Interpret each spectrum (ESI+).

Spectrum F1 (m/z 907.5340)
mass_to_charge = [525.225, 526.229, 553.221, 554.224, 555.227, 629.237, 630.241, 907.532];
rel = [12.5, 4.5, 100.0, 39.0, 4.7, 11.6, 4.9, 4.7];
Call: Tentative composition C55H72N4NaO6+. RT 6.9 min.
Structure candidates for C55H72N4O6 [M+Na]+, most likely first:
  Pheophytin-b, C=Cc1c(C)c2cc3nc(c4c5[nH]c(cc6nc(cc1[nH]2)C(C=O)=C6CC)c(C)c5C(=O)C4C(=O)OC)C(CCC(=O)OCC=C(C)CCCC(C)CCCC(C)CCCC(C)C)C3C: 0.13
  none of these: 0.87

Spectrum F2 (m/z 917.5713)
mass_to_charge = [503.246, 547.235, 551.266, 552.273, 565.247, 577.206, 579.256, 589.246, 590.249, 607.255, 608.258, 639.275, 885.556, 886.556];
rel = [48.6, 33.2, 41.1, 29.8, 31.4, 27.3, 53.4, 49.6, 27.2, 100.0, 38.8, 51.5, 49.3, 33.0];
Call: No annotation. RT 6.9 min.

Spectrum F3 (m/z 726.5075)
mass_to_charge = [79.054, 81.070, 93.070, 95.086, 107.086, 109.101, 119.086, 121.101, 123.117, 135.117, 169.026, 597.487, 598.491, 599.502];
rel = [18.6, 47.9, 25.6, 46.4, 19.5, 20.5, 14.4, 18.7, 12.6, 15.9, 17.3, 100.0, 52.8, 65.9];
ann = ["C6H7+", "C6H9+", "C7H9+", "C7H11+", "C8H11+", "C8H13+", "C9H11+", "C9H13+", "C9H15+", "C10H15+", "C4H10O5P+", "", "", "C39H67O4+"]
Call: Tentatively CCC=CCC=CCC=CCCCCCCCC(=O)OC(COC(=O)CCCCCCCC=CCC=CCCCCC)COP(=O)(O)OC or a related isomer (C40H69O8P, [M+NH4]+). RT 7.0 min.
Structure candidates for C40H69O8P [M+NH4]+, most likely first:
  CCC=CCC=CCC=CCCCCCCCC(=O)OC(COC(=O)CCCCCCCC=CCC=CCCCCC)COP(=O)(O)OC: 0.64
  CCC=CCC=CCC=CCCCCCCCCCC(=O)OC(COC(=O)CCCCCCCC=CCC=CCCC)COP(=O)(O)OC: 0.04
  none of these: 0.32

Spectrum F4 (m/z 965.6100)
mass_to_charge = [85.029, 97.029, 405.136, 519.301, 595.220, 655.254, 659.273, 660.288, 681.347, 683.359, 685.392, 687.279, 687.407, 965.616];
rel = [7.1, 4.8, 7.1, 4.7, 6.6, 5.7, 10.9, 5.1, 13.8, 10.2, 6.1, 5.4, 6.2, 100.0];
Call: Tentative composition C51H91NaO13P+. A better scan would help confirm this. RT 7.0 min.

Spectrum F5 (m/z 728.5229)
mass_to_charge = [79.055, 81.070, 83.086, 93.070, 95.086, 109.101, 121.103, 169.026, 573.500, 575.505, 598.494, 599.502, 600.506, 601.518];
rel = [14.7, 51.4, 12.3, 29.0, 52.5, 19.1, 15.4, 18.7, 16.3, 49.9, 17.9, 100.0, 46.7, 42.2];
ann = ["C6H7+", "C6H9+", "C6H11+", "C7H9+", "C7H11+", "C8H13+", "", "C4H10O5P+", "C34H70O4P+", "C37H67O4+", "C35H69NO4P+", "C39H67O4+", "", "C39H69O4+"]
Call: Tentative composition C40H75NO8P+. RT 6.9 min.
Structure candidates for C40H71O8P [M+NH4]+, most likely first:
  CCCCCC=CCC=CCCCCCCCC(=O)OCC(COP(=O)(O)OC)OC(=O)CCCCCCCC=CCC=CCCCCC: 0.13
  none of these: 0.87

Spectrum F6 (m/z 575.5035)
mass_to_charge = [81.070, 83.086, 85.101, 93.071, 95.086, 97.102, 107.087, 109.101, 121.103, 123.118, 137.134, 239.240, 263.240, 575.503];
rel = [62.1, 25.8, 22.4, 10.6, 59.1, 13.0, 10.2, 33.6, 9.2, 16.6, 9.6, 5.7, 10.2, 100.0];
ann = ["C6H9+", "C6H11+", "C6H13+", "C7H9+", "C7H11+", "C7H13+", "C8H11+", "C8H13+", "", "", "", "", "", "C37H67O4+ precursor"]
Call: Tentative composition C37H67O4+. RT 6.9 min.

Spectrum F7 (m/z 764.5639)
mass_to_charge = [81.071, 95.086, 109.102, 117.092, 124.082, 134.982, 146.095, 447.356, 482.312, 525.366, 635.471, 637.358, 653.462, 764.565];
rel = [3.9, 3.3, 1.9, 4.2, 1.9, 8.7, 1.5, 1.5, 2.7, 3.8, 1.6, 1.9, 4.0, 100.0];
ann = ["C6H9+", "C7H11+", "C8H13+", "", "", "", "", "", "", "", "", "", "", "C42H79NNaO9+ precursor"]
Call: Tentative composition C42H79NNaO9+. A better scan would help confirm this. RT 7.0 min.

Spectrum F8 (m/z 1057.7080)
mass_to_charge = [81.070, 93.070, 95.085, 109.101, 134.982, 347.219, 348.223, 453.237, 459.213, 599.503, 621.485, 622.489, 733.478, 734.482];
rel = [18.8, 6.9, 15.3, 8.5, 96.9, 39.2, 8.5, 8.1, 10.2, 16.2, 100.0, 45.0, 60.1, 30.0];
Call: By mass alone: 109.101 C8H13+, 95.085 C7H11+, 93.070 C7H9+, 81.070 C6H9+. RT 6.9 min.

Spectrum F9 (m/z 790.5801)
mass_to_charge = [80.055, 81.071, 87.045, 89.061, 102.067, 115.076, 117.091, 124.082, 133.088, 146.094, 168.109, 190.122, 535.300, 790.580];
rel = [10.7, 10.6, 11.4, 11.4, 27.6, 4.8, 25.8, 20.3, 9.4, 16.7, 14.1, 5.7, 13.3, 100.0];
ann = ["", "C6H9+", "C4H7O2+", "", "", "C6H11O2+", "C6H13O2+", "", "", "C8H13NNa+", "", "C12H16NO+", "", "C44H81NNaO9+ precursor"]
Call: A weak lead: HexCer 38:3;O3, C44H81NO9, [M+Na]+. Another ion of the same compound would help confirm this. RT 6.9 min.

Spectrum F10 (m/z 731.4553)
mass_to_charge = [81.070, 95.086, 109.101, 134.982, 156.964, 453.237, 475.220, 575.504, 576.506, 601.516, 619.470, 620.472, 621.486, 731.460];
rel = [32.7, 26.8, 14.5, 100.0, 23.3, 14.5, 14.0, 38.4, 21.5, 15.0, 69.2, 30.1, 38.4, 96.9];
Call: By mass alone: 109.101 C8H13+, 95.086 C7H11+, 81.070 C6H9+. RT 7.0 min.

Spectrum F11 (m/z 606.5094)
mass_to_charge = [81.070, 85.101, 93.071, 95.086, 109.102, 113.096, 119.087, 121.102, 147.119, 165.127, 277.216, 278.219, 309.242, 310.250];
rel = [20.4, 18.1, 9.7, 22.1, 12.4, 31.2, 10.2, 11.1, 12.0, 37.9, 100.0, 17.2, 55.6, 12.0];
ann = ["C6H9+", "C6H13+", "C7H9+", "C7H11+", "", "C7H13O+", "", "", "", "C11H17O+", "C18H29O2+", "", "C19H33O3+", ""]
Call: Ion C37H68NO5+, likely [M+NH4]+ of C37H64O5; structure open. RT 6.9 min.

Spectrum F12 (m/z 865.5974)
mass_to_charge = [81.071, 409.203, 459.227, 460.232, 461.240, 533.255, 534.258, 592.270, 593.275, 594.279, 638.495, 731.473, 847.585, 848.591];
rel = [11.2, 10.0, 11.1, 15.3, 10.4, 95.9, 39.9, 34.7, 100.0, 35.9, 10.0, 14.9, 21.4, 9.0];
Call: Precursor loses H2O to 847.585. By mass alone: 81.071 C6H9+. RT 6.9 min.

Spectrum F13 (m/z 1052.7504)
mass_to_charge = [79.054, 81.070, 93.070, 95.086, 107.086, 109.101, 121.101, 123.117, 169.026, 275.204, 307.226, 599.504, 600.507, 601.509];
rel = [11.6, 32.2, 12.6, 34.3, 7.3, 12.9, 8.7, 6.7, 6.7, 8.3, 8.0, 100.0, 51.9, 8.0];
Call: By mass alone: 123.117 C9H15+, 121.101 C9H13+, 109.101 C8H13+, 107.086 C8H11+, 95.086 C7H11+, 93.070 C7H9+, 81.070 C6H9+, 79.054 C6H7+. RT 6.9 min.

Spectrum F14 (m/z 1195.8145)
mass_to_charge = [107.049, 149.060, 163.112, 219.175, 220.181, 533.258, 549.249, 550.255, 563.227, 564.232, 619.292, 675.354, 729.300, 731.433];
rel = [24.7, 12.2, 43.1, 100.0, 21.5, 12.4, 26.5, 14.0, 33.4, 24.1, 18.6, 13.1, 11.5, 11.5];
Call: [M+NH4]+ of C73H108O12; best candidate, uncertain: Antioxidant 1010, CC(C)(C)c1cc(CCC(=O)OCC(COC(=O)CCc2cc(C(C)(C)C)c(O)c(C(C)(C)C)c2)(COC(=O)CCc2cc(C(C)(C)C)c(O)c(C(C)(C)C)c2)COC(=O)CCc2cc(C(C)(C)C)c(O)c(C(C)(C)C)c2)cc(C(C)(C)C)c1O. What was isolated is the M+1 isotope of that ion. RT 6.9 min.

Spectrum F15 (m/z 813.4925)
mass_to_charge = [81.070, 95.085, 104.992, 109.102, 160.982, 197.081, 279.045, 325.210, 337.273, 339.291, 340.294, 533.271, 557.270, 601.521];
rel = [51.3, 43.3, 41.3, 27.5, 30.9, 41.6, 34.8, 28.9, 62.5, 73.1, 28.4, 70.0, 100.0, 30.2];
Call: By mass alone: 95.085 C7H11+, 81.070 C6H9+. RT 7.0 min.

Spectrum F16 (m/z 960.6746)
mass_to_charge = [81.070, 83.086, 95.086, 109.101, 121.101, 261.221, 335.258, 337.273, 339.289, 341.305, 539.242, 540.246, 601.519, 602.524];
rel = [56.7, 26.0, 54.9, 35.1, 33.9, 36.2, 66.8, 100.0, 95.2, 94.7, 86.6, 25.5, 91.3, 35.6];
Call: By mass alone: 121.101 C9H13+, 109.101 C8H13+, 95.086 C7H11+, 83.086 C6H11+, 81.070 C6H9+. RT 7.0 min.

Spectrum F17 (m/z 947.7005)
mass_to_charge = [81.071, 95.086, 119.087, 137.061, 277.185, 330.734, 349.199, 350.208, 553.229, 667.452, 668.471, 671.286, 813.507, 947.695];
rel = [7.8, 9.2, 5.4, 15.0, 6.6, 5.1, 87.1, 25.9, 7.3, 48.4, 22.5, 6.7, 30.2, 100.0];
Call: By mass alone: 137.061 C8H9O2+, 95.086 C7H11+, 81.071 C6H9+. RT 7.0 min.

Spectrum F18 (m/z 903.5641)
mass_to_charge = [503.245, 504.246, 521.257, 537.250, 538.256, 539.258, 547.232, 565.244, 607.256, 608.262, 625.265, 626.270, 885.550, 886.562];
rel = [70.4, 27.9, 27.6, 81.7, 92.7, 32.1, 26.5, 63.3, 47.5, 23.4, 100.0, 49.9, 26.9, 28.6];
ann = ["", "", "", "C32H33N4O4+", "", "", "", "C33H33N4O5+", "C35H35N4O6+", "", "C35H37N4O7+", "", "C55H73N4O6+", "C55H74N4O6+•"]
Call: Tentatively C=Cc1c(C)c2cc3nc(c4c5nc(cc6[nH]c(cc1[nH]2)c(C)c6CC)C(C)=C5C(=O)OC4(O)C(=O)OC)C(CCC(=O)OCC=C(C)CCCC(C)CCCC(C)CCCC(C)C)C3C or a related isomer (C55H74N4O7, [M+H]+). RT 6.9 min.
Structure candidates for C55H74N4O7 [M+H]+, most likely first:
  C=Cc1c(C)c2cc3nc(c4c5nc(cc6[nH]c(cc1[nH]2)c(C)c6CC)C(C)=C5C(=O)OC4(O)C(=O)OC)C(CCC(=O)OCC=C(C)CCCC(C)CCCC(C)CCCC(C)C)C3C: 0.58
  none of these: 0.42

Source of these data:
Organism or sample type: Zea mays
MS platform: Q-Exactive
Study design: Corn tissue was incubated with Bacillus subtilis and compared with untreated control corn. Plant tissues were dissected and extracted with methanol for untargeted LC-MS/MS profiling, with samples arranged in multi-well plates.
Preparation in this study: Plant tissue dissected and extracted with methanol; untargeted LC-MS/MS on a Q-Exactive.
Treatment: untreated control
Extract: methanol
Material: corn plant tissue
Data set: Corn-Bacillus Interaction V
MassIVE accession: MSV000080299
